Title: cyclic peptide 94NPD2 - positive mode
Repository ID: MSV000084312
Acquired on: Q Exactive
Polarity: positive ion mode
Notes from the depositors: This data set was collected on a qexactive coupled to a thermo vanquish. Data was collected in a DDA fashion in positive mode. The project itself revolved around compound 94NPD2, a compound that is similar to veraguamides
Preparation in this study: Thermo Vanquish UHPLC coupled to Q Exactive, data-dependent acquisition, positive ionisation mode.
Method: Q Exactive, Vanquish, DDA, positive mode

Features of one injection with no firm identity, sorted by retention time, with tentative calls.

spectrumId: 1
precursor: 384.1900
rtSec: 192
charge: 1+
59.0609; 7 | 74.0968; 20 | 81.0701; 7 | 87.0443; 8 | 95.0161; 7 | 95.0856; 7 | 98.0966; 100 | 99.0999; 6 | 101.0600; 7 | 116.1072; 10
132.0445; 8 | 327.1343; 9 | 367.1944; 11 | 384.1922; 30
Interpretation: Small ions: 101.0600 C5H9O2+, 98.0966 C6H12N+, 95.0856 C7H11+, 87.0443 C4H7O2+, 81.0701 C6H9+, 74.0968 C4H12N+, 59.0609 C2H7N2+.

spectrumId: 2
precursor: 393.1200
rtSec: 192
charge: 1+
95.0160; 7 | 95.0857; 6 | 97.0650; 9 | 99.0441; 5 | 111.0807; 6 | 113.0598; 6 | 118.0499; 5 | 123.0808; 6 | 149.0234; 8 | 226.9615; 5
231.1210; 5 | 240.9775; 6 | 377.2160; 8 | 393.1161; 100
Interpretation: Small ions: 123.0808 C8H11O+, 118.0499 C4H8NO3+, 95.0857 C7H11+.

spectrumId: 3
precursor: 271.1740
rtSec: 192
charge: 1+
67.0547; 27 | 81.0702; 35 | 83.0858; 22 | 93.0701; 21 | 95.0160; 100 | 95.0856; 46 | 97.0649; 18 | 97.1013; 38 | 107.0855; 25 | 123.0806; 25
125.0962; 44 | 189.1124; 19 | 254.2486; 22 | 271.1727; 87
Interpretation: Candidate ion formulas, none certain: C15H27O2S+, score 0.59. If C15H27O2S+: fragment formulas: 125.0962 C8H13O+, 123.0806 C8H11O+, 107.0855 C8H11+, 97.1013 C7H13+, 97.0649 C6H9O+, 95.0856 C7H11+, 95.0160 C2H7O2S+, 93.0701 C7H9+, 83.0858 C6H11+, 81.0702 C6H9+, 67.0547 C5H7+.

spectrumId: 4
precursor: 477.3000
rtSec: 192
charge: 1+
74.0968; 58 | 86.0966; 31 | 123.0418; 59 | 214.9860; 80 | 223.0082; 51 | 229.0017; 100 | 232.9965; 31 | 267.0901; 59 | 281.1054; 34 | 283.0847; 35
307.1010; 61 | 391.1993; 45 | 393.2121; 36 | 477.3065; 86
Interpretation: Small ions: 86.0966 C5H12N+, 74.0968 C4H12N+. Often a marker: 86.0966 (leucine or isoleucine immonium); isomers are possible.

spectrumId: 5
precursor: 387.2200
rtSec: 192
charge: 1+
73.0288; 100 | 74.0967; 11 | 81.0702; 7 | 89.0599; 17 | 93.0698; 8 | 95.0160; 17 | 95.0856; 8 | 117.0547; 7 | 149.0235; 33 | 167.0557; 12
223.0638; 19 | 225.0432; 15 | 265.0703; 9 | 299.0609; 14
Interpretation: Small ions: 117.0547 C5H9O3+, 95.0856 C7H11+, 93.0698 C7H9+, 89.0599 C4H9O2+, 81.0702 C6H9+, 74.0967 C4H12N+, 73.0288 C3H5O2+. Often a marker: 89.0599 (polyethylene glycol unit); isomers are possible.

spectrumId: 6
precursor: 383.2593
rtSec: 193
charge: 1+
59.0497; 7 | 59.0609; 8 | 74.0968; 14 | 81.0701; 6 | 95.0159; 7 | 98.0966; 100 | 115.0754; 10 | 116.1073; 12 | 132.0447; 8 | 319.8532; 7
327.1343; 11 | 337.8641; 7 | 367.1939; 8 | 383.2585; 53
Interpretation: Small ions: 98.0966 C6H12N+, 81.0701 C6H9+, 74.0968 C4H12N+, 59.0609 C2H7N2+, 59.0497 C3H7O+.

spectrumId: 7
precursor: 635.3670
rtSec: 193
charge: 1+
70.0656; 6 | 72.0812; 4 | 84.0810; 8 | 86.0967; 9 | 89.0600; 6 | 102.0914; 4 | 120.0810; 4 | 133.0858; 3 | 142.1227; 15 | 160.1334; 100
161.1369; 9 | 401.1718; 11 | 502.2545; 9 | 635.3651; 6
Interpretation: Small ions: 89.0600 C4H9O2+, 86.0967 C5H12N+, 84.0810 C5H10N+, 70.0656 C4H8N+.

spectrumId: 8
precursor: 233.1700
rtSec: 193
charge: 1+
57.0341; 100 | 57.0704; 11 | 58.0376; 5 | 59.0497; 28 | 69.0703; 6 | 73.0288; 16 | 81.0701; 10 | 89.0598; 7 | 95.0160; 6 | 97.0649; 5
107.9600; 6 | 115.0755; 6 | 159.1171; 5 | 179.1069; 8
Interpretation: Small ions: 69.0703 C5H9+, 59.0497 C3H7O+, 57.0704 C4H9+, 57.0341 C3H5O+.

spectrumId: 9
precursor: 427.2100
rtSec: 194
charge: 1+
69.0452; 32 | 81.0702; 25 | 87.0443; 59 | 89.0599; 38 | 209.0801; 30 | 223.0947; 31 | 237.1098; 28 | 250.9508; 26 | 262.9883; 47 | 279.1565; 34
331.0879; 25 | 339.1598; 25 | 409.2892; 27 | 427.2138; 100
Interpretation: Small ions: 89.0599 C4H9O2+, 87.0443 C4H7O2+, 81.0702 C6H9+, 69.0452 C3H5N2+. Often a marker: 89.0599 (polyethylene glycol unit); isomers are possible.

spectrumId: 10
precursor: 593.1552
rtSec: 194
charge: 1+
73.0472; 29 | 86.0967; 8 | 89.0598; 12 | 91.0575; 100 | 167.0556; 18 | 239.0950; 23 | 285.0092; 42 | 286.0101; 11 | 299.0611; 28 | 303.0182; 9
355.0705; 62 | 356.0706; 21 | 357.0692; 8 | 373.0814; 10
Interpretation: Likely siloxane background ion. (p = 0.95)

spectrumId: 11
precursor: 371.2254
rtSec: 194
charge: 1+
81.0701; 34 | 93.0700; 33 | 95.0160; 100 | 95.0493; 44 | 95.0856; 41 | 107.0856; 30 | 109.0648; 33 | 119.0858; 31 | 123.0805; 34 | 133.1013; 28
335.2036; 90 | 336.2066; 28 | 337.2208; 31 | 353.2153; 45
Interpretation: Precursor loses H2O to 353.2153, 2 H2O to 335.2036. Candidate ion formulas, none certain: C20H35O4S+, score 0.66. If C20H35O4S+: fragment formulas: 353.2153 C20H33O3S+, 335.2036 C20H31O2S+, 133.1013 C10H13+, 123.0805 C8H11O+, 119.0858 C9H11+, 109.0648 C7H9O+, 107.0856 C8H11+, 95.0856 C7H11+, 95.0493 C6H7O+, 95.0160 C2H7O2S+, 93.0700 C7H9+, 81.0701 C6H9+.

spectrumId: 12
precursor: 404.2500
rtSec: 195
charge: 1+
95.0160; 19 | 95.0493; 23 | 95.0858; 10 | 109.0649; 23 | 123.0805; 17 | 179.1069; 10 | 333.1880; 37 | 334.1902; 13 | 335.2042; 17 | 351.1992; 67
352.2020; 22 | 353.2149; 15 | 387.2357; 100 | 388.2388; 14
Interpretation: Small ions: 95.0858 C7H11+.

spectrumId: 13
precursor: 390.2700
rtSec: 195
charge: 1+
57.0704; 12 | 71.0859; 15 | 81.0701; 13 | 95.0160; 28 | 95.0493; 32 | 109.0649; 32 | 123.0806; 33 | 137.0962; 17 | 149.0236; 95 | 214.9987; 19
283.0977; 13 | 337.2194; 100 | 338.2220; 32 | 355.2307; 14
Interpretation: Small ions: 81.0701 C6H9+, 71.0859 C5H11+, 57.0704 C4H9+. Candidate ion formulas, none certain: C20H40NO4S+, score 0.14.

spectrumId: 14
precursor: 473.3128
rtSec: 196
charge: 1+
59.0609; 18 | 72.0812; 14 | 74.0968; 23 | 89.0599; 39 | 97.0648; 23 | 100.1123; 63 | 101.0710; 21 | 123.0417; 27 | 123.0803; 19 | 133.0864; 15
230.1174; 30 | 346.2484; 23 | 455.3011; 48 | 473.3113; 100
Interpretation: Precursor loses H2O to 455.3011. Small ions: 133.0864 C6H13O3+, 101.0710 C4H9N2O+, 100.1123 C6H14N+, 89.0599 C4H9O2+, 74.0968 C4H12N+, 72.0812 C4H10N+, 59.0609 C2H7N2+. Often a marker: 133.0864 (polyethylene glycol unit), 89.0599 (polyethylene glycol unit); isomers are possible.

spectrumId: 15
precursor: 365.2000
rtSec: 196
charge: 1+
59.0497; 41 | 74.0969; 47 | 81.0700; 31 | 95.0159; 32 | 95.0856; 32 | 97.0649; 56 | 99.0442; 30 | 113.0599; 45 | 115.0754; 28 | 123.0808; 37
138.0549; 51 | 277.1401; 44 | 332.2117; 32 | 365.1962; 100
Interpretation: Small ions: 123.0808 C8H11O+, 95.0856 C7H11+, 81.0700 C6H9+, 74.0969 C4H12N+, 59.0497 C3H7O+.

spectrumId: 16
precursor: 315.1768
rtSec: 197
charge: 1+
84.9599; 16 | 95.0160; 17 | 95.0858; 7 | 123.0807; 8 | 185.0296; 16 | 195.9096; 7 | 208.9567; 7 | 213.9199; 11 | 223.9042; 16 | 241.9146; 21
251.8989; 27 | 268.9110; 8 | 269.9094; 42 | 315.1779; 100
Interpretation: Small ions: 95.0858 C7H11+.

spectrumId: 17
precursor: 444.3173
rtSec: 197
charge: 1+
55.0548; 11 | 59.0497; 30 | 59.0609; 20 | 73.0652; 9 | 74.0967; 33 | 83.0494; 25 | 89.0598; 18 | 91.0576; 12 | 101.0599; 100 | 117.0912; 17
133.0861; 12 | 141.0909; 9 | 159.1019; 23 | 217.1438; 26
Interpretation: Ion formula probably C20H46NO9+. Likely class: Organooxygen compounds. (p = 0.90).
Assigned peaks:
m/z 217.1438 C11H21O4+
m/z 159.1019 C8H15O3+
m/z 141.0909 C8H13O2+
m/z 133.0861 C6H13O3+
m/z 117.0912 C6H13O2+
m/z 101.0599 C5H9O2+
m/z 89.0598 C4H9O2+
m/z 83.0494 C5H7O+
m/z 73.0652 C4H9O+
m/z 59.0497 C3H7O+
m/z 55.0548 C4H7+

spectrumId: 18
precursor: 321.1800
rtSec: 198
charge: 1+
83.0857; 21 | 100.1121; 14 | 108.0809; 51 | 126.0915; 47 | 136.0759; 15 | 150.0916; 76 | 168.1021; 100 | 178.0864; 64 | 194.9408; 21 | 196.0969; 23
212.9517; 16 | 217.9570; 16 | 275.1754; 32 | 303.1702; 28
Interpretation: C17H25N2O4+; most likely C17H24N2O4 as [M+H]+. No structure assigned. (p = 0.89).
Assigned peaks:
m/z 303.1702 C17H23N2O3+ loss of H2O
m/z 275.1754 C16H23N2O2+ loss of CH2O2
m/z 196.0969 C10H14NO3+ loss of C7H11NO
m/z 178.0864 C10H12NO2+ loss of C7H13NO2
m/z 168.1021 C9H14NO2+ loss of C8H11NO2
m/z 150.0916 C9H12NO+ loss of C8H13NO3
m/z 136.0759 C8H10NO+ loss of C9H15NO3
m/z 126.0915 C7H12NO+ loss of C10H13NO3
m/z 108.0809 C7H10N+
m/z 100.1121 C6H14N+
m/z 83.0857 C6H11+

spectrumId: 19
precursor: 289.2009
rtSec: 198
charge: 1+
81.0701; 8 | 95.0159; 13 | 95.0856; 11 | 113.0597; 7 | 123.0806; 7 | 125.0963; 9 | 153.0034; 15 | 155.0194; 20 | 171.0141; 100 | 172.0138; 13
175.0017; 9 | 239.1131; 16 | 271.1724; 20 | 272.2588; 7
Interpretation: Small ions: 95.0856 C7H11+, 81.0701 C6H9+.

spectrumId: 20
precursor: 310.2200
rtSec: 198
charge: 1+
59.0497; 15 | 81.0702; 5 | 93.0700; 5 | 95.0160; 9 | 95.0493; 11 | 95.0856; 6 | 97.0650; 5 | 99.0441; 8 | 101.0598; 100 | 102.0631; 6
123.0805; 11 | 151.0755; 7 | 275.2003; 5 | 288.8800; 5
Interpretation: Small ions: 95.0856 C7H11+, 81.0702 C6H9+, 59.0497 C3H7O+.

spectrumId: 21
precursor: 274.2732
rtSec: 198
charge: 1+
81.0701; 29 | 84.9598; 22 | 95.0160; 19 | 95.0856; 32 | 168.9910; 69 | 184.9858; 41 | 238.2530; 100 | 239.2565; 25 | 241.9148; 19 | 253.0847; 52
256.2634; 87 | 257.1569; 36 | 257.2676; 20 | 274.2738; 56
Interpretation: Precursor loses H2O to 256.2634, 2 H2O to 238.2530.

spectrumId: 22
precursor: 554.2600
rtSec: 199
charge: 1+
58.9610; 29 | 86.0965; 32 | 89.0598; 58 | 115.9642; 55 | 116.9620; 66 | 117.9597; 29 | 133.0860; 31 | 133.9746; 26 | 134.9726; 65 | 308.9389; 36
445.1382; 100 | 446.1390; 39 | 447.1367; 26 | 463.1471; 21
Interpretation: Small ions: 89.0598 C4H9O2+, 86.0965 C5H12N+. Often a marker: 89.0598 (polyethylene glycol unit), 86.0965 (leucine or isoleucine immonium); isomers are possible.

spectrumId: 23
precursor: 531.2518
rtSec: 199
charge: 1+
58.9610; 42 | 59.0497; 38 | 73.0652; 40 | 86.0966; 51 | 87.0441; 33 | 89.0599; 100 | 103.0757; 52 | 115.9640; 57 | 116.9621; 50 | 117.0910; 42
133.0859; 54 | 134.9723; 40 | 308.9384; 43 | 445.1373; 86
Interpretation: Small ions: 103.0757 C5H11O2+, 89.0599 C4H9O2+, 87.0441 C4H7O2+, 86.0966 C5H12N+, 73.0652 C4H9O+, 59.0497 C3H7O+. Often a marker: 89.0599 (polyethylene glycol unit), 86.0966 (leucine or isoleucine immonium); isomers are possible.

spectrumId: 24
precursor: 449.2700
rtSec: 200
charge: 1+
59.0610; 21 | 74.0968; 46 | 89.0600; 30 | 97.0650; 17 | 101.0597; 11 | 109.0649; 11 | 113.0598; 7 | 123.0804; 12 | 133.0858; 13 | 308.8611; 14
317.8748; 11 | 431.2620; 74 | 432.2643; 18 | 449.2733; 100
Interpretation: Ion formula probably C20H42NaO9+. This ion alone may not settle the call. (p = 0.51).
Assigned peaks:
m/z 449.2733 C20H42NaO9+ precursor
m/z 431.2620 C20H40NaO8+ loss of H2O
m/z 133.0858 C6H13O3+
m/z 123.0804 C8H11O+
m/z 113.0598 C6H9O2+
m/z 109.0649 C7H9O+
m/z 101.0597 C5H9O2+
m/z 97.0650 C6H9O+
m/z 89.0600 C4H9O2+

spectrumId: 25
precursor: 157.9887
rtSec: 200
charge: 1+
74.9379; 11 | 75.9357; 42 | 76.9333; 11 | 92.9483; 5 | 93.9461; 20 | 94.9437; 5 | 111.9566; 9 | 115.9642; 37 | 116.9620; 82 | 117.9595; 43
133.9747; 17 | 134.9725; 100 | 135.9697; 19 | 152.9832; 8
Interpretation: Likely inorganic or metal-containing ion. (p = 0.80)

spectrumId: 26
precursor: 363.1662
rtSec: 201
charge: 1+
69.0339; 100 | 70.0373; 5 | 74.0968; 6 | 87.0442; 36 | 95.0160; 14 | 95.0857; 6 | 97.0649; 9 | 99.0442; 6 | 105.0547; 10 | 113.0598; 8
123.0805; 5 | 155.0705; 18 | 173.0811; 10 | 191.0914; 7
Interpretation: [M+H]+ of C16H26O9; a weak lead is CC(O)CC(=O)OC(C)CC(=O)OC(C)CC(=O)OC(C)CC(=O)O or something close to it. (p = 0.51).
Possible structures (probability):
CC(O)CC(=O)OC(C)CC(=O)OC(C)CC(=O)OC(C)CC(=O)O as [M+H]+: 0.32
CC(O)CC(=O)OCC(OC(=O)CC(C)O)C(CO)OC(=O)CC(C)O as [M+H-H2O]+: 0.06
CC(O)CC(=O)OCC(O)C(COC(=O)CC(C)O)OC(=O)CC(C)O as [M+H-H2O]+: 0.04
none of these: 0.58
Assigned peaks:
m/z 191.0914 C8H15O5+ loss of C8H12O4
m/z 173.0811 C8H13O4+ loss of C8H14O5
m/z 155.0705 C8H11O3+
m/z 123.0805 C8H11O+
m/z 113.0598 C6H9O2+
m/z 105.0547 C4H9O3+
m/z 99.0442 C5H7O2+
m/z 97.0649 C6H9O+
m/z 95.0857 C7H11+
m/z 87.0442 C4H7O2+
m/z 69.0339 C4H5O+

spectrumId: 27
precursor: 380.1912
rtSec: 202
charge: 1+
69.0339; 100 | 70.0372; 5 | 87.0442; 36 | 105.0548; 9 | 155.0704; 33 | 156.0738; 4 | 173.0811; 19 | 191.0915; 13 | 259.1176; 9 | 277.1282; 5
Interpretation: [M+NH4]+ of C16H26O9, probably CC(O)CC(=O)OC(C)CC(=O)OC(C)CC(=O)OC(C)CC(=O)O. Likely class: Carboxylic acids and derivatives. (p = 0.78).
Possible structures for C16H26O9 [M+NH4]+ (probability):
CC(O)CC(=O)OC(C)CC(=O)OC(C)CC(=O)OC(C)CC(=O)O: 0.78
none of these: 0.22
Assigned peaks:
m/z 277.1282 C12H21O7+ loss of C4H9NO2
m/z 259.1176 C12H19O6+ loss of C4H11NO3
m/z 191.0915 C8H15O5+ loss of C8H15NO4
m/z 173.0811 C8H13O4+
m/z 155.0704 C8H11O3+
m/z 105.0548 C4H9O3+
m/z 87.0442 C4H7O2+
m/z 69.0339 C4H5O+

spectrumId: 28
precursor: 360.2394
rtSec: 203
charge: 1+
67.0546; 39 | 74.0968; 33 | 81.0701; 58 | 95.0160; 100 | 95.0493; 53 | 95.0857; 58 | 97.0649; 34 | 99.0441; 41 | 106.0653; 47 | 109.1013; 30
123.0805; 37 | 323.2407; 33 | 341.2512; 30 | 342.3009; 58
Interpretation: Ion formula probably C18H34NO6+. This ion alone may not settle the call. (p = 0.68).
Assigned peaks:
m/z 123.0805 C8H11O+
m/z 109.1013 C8H13+
m/z 106.0653 C7H8N+
m/z 99.0441 C5H7O2+
m/z 97.0649 C6H9O+
m/z 95.0857 C7H11+
m/z 95.0493 C6H7O+
m/z 81.0701 C6H9+
m/z 74.0968 C4H12N+
m/z 67.0546 C5H7+

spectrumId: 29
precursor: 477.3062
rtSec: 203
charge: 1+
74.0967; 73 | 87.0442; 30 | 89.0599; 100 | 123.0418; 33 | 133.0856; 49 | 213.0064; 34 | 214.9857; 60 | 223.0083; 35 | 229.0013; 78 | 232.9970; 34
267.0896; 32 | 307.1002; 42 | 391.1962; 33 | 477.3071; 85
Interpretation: Small ions: 89.0599 C4H9O2+, 87.0442 C4H7O2+, 74.0967 C4H12N+. Often a marker: 89.0599 (polyethylene glycol unit); isomers are possible.
